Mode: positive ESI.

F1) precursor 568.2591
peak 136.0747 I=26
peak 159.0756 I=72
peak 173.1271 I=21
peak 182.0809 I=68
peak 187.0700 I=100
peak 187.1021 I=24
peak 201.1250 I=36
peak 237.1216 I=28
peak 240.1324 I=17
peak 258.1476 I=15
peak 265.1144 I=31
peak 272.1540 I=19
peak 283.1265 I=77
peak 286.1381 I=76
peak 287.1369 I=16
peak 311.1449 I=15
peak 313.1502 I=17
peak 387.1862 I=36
Tentative composition C25H38N5O10+. Estimated probability 0.52. It comes off at 2.3 min.
Peaks:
  387.1862 C16H27N4O7+
  311.1449 C11H23N2O8+
  265.1144 C8H17N4O6+
  201.1250 C12H15N3+•
  187.0700 C5H9N5O3+•
  182.0809 C9H12NO3+
  159.0756 C6H11N2O3+
  136.0747 C6H8N4+•

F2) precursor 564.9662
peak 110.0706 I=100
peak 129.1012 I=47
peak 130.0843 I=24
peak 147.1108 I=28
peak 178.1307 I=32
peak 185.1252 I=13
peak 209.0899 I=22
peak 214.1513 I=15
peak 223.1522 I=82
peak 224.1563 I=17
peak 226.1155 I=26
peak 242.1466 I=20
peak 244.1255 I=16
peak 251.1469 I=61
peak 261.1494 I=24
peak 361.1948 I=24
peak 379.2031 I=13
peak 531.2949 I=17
Fragments with one fitting formula: 110.0706 C5H8N3+. Often a marker: 110.0706 (histidine immonium); isomers are possible. Formula: undetermined. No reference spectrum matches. It comes off at 2.5 min.

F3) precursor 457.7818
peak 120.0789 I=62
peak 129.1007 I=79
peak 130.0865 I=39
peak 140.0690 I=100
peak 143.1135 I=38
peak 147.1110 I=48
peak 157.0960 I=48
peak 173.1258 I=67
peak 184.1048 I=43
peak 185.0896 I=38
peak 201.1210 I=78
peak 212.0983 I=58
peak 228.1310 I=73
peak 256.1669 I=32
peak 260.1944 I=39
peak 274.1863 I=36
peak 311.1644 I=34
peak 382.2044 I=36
Fragments with one fitting formula: 130.0865 C6H12NO2+. Formula: undetermined. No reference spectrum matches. It comes off at 2.5 min.

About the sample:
Organism or sample type: Homo sapiens
MS platform: maXis
Method: organic extract, maXis
Material: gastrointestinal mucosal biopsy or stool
Data set: Human dataset
